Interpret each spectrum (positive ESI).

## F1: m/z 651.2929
152.111 82
195.050 88 C6H11O7+
230.053 74
235.078 76 C7H16NaO7+
247.117 86 C11H19O6+
315.107 84 C14H19O8+
320.192 76
323.146 999 C15H24NaO6+
325.084 76 C20H14NaO3+
337.143 807 C21H21O4+
338.140 306
341.148 74
342.114 80
355.149 200 C28H19+
381.165 76 C21H26NaO5+
404.105 86
421.193 100
441.169 76
505.009 76
526.192 76
545.899 76
649.408 76
Which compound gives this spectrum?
Tentative composition C38H44NaO8+. It comes off at 5.7 min.

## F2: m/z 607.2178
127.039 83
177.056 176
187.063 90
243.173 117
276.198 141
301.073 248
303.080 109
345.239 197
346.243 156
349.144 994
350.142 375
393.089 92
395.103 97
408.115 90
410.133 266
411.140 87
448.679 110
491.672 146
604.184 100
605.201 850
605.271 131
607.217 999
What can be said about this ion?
By mass alone: 127.039 C6H7O3+. It comes off at 4.0 min.

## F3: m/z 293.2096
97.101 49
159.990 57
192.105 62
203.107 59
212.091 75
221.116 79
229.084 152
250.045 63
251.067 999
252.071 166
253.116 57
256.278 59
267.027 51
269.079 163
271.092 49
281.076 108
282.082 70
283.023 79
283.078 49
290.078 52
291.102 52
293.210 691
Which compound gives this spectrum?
Tentative composition C18H29O3+. This scan alone may not settle the call. Much of the strong signal is not assigned to this ion. It comes off at 7.2 min.

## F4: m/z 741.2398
85.027 115
133.065 414 C9H9O+
147.042 163
153.018 393 C7H5O4+
153.055 131 C8H9O3+
161.062 220
165.055 112 C9H9O3+
167.068 129
175.039 158 C10H7O3+
177.054 128 C10H9O3+
179.071 501 C10H11O3+
181.049 270 C9H9O4+
181.084 110
191.069 149
207.065 139 C11H11O4+
251.071 137 C16H11O3+
273.077 999 C15H13O5+
274.071 137
281.080 204 C17H13O4+
315.082 228
323.111 170
559.156 113
Annotation?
Tentative composition C37H41O16+. It comes off at 4.2 min.

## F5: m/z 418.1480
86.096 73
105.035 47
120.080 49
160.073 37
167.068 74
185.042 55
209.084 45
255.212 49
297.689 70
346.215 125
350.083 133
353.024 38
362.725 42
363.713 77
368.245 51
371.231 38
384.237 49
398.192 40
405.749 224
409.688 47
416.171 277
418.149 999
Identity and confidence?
By mass alone: 120.080 C8H10N+, 86.096 C5H12N+. It comes off at 4.0 min.

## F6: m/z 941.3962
121.062 75
157.106 73
161.060 317 C10H9O2+
162.062 73
173.132 79 C13H17+
197.093 77
201.092 76 C13H13O2+
205.052 94
219.136 67
229.086 103 C14H13O3+
321.112 72 C20H17O4+
349.183 104
367.196 145 C16H31O9+
409.207 155 C18H33O10+
425.197 480 C25H29O6+
426.205 223 C25H30O6+•
427.213 130 C25H31O6+
443.203 129
471.203 999 C26H31O8+
472.207 329
597.706 66
709.261 71 C41H41O11+
Best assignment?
Tentatively Limonin, CC1(C)OC2CC(=O)OCC23C1CC(=O)C1(C)C3CCC2(C)C(c3ccoc3)OC(=O)C3OC321 (C26H30O8, [2M+H]+). This ion alone may not settle the call. It comes off at 4.8 min.

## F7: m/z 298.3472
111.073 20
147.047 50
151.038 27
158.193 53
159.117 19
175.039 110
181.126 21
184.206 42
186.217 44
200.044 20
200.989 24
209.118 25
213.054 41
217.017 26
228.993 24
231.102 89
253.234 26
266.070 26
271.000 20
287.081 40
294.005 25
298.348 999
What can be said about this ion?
Tentative composition C20H44N+. It comes off at 7.5 min.

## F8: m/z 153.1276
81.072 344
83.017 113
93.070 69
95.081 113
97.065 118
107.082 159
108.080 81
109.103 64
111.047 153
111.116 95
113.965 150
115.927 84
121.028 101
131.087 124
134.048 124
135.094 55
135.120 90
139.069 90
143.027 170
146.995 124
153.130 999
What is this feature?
Neutral losses: C2H2O to 111.116, C4H8 to 97.065. By mass alone: 111.116 C8H15+, 97.065 C6H9O+, 93.070 C7H9+. It comes off at 4.4 min.

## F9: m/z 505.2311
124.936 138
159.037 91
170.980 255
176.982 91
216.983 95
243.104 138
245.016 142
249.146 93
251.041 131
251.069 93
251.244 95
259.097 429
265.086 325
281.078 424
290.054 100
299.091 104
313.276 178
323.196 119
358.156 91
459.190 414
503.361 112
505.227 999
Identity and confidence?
Neutral losses: C2H6O to 459.190. It comes off at 7.5 min.

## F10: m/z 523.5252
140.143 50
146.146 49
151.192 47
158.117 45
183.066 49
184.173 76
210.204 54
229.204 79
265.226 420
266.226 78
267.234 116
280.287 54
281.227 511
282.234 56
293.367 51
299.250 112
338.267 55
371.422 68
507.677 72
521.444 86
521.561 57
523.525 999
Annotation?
By mass alone: 140.143 C9H18N+. It comes off at 7.4 min.

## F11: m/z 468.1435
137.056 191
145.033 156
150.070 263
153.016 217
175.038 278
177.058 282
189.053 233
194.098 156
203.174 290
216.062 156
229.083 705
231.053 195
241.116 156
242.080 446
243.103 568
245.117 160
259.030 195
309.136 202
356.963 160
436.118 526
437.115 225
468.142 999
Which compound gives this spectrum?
Neutral losses: CH4O to 436.118. It comes off at 4.2 min.

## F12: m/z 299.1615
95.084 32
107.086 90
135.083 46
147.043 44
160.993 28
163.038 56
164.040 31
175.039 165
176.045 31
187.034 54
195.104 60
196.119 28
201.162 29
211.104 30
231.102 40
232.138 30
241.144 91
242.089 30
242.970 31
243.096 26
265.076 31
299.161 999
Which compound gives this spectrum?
Tentative composition C17H24NaO3+. It comes off at 6.7 min.

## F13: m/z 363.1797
81.071 46
93.067 38
105.068 30
107.087 70
108.091 53
133.029 31
135.116 196
137.064 50
143.025 36
153.127 232 C10H17O+
175.040 33
178.026 73
192.055 34
193.050 999 C10H9O4+
194.050 124
219.058 50
229.047 44
263.072 30
281.082 38
327.163 49
339.032 34
340.138 31
Which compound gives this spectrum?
Tentative composition C20H27O6+. This ion alone may not settle the call. It comes off at 4.1 min.

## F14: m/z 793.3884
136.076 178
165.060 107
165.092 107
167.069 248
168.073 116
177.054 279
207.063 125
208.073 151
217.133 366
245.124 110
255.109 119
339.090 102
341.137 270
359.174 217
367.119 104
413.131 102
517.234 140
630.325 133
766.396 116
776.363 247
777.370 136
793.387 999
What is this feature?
Neutral losses: NH3 to 776.363. By mass alone: 136.076 C8H10NO+. It comes off at 4.0 min.

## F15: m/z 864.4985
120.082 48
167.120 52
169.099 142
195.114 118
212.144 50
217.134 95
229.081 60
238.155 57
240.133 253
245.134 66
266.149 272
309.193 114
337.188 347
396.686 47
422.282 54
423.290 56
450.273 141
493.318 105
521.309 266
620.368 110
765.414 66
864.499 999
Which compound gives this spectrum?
No confident match or formula. It comes off at 4.8 min.

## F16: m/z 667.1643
117.033 56 C8H5O+
125.058 26
145.028 273 C9H5O2+
149.060 75 C9H9O2+
165.088 35
177.055 999 C10H9O3+
178.059 130
191.070 20
345.245 88
355.120 23
367.003 21
What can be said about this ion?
Tentative composition C33H31O15+. It comes off at 4.3 min.

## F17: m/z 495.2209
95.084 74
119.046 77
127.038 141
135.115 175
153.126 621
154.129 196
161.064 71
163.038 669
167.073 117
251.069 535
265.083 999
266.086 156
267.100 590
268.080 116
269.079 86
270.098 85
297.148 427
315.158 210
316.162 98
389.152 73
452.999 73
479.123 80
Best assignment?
Neutral losses: C6H12O6 to 315.158. It comes off at 3.8 min.

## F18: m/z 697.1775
119.049 77 C8H7O+
145.027 140
147.043 103
167.069 84
175.038 181 C10H7O3+
177.055 635 C10H9O3+
178.059 61
179.079 61
181.055 52
203.178 40
207.066 999 C11H11O4+
208.067 125
295.088 43
373.158 53 C28H21O+
385.107 41 C24H17O5+
385.148 38
440.684 38
466.129 37
520.656 37
580.279 37
695.243 68
695.339 52
What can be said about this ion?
Tentative composition C34H33O16+. It comes off at 4.2 min.

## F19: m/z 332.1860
79.056 86
81.069 116 C6H9+
93.070 94 C7H9+
107.086 84 C8H11+
108.090 34
111.116 47 C8H15+
131.086 85 C10H11+
135.043 69
135.118 442 C10H15+
136.121 43
153.128 272 C10H17O+
154.134 56
159.043 65
163.039 999 C9H7O3+
164.040 55
175.037 54
189.057 30
199.037 33
201.053 54
213.055 46
241.058 29
297.147 69
Annotation?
Tentative composition C19H26NO4+. This ion alone may not settle the call. It comes off at 6.2 min.

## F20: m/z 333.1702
81.070 42 C6H9+
93.069 80 C7H9+
107.086 85 C8H11+
119.049 31
135.117 308 C10H15+
136.119 32
153.128 417 C10H17O+
154.131 45
163.039 999 C9H7O3+
164.043 74
175.039 40 C10H7O3+
189.054 26
199.040 29
201.054 30
213.055 25
297.148 68 C19H21O3+
What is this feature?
Tentatively Marmin, CC(=CCOc1ccc2ccc(=O)oc2c1)CCC(O)C(C)(C)O (C19H24O5, [M+H]+). It comes off at 4.4 min.
Possible structures for C19H24O5 [M+H]+ (probability): Marmin, CC(=CCOc1ccc2ccc(=O)oc2c1)CCC(O)C(C)(C)O 0.55 | not listed 0.45

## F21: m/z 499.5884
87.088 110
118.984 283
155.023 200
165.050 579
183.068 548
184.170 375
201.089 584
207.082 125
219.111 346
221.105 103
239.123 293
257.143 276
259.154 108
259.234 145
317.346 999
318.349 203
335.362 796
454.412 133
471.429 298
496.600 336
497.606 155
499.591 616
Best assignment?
Unknown. It comes off at 7.3 min.

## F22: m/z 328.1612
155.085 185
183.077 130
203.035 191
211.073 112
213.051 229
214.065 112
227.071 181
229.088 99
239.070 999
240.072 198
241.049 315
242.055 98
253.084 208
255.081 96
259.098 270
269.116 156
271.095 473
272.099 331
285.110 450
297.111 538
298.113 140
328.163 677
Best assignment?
Probably not a sample metabolite as such: calcium adduct ion, CaC15H30NO2S+. It comes off at 6.4 min.

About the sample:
Sample origin: Citrus sinensis
Mass spectrometer: maXis 4G
Preparation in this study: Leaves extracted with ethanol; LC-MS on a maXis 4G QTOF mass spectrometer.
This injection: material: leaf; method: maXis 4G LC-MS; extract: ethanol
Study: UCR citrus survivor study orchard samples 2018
